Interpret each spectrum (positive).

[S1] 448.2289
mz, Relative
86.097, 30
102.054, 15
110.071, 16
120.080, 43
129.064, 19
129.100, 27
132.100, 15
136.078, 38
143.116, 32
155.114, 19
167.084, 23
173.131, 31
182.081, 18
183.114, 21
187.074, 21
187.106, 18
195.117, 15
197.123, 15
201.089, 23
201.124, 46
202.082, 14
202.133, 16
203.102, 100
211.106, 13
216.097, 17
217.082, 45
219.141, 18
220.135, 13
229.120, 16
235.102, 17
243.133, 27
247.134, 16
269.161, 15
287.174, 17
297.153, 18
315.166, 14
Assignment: By mass alone: 120.080 C8H10N+, 110.071 C5H8N3+. No formula scored well. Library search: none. Eluted at 3.0 min.

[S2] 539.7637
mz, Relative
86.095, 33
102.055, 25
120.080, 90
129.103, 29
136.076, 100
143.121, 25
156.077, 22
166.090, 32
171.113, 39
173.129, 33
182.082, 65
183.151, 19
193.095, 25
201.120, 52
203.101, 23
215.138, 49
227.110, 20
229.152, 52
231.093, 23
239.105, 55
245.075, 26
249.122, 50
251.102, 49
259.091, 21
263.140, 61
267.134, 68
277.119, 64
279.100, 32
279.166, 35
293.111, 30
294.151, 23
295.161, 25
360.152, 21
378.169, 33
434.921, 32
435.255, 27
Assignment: By mass alone: 136.076 C8H10NO+, 120.080 C8H10N+, 102.055 C4H8NO2+. No formula scored well. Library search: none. Eluted at 3.6 min.

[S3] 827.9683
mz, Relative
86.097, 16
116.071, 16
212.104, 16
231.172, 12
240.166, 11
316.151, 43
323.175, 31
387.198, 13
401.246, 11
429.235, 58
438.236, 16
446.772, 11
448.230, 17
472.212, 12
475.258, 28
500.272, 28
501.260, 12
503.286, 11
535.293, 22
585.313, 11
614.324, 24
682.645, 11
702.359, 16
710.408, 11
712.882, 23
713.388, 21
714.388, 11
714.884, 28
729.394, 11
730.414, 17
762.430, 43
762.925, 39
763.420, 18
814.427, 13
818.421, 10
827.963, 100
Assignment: By mass alone: 116.071 C5H10NO2+, 86.097 C5H12N+. No formula scored well. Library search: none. Eluted at 4.5 min.

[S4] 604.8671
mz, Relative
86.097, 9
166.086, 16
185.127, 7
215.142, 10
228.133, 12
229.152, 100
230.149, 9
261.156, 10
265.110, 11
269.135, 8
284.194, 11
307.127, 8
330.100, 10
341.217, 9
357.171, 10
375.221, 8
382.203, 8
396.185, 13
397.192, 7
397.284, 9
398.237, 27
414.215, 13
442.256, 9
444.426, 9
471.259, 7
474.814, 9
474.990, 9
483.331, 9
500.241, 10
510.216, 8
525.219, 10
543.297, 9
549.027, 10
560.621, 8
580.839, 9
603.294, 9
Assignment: By mass alone: 166.086 C9H12NO2+, 86.097 C5H12N+. No formula scored well. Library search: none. Eluted at 5.3 min.

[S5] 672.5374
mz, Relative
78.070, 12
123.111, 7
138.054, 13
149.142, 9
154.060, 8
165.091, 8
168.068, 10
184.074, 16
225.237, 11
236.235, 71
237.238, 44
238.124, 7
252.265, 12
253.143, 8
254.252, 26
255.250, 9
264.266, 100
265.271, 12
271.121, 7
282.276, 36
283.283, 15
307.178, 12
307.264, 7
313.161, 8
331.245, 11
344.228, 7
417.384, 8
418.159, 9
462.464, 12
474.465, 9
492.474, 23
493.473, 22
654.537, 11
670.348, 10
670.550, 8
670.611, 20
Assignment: Ion formula C38H74NO8+; adduct and structure open. Much of the strong signal is not assigned to this ion. Eluted at 10.3 min.

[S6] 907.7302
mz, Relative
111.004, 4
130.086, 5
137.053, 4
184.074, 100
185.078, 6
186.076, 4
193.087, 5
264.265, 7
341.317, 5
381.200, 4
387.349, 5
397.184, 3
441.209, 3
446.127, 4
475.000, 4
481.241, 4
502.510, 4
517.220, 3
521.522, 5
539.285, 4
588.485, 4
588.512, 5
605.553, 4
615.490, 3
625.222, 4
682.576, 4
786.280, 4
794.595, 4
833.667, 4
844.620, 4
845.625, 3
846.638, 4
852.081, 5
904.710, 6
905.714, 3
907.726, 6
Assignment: Probably PC O-46:5, C54H100NO7P, as [M+H]+. What was isolated is the M+1 isotope of that ion. (p = 0.76). Eluted at 11.5 min.

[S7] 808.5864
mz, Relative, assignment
146.980, 9, 
184.073, 100, 
185.076, 7, 
207.997, 5, 
337.272, 3, 
361.270, 4, 
362.276, 3, 
389.305, 5, C25H41O3+
446.339, 2, 
605.558, 2, 
625.513, 5, C34H74O7P+ (C12H9NO lost)
667.609, 3, 
749.506, 3, 
751.515, 6, 
808.583, 13, precursor
Assignment: Tentatively the lipid PC 38:5 (C46H82NO8P, [M+H]+). This scan alone may not settle the call. (p = 0.65). Eluted at 12.0 min.

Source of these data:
Sample origin: Homo sapiens
MS platform: maXis
Preparation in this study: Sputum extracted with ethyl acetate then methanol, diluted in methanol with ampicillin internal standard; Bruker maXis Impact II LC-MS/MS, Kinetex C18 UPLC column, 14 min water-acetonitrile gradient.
Material: sputum
Extract: ethyl acetate and methanol
Method: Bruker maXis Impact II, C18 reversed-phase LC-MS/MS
Clinical group: cystic fibrosis
Title: Longitudinal CF Sputum Samples
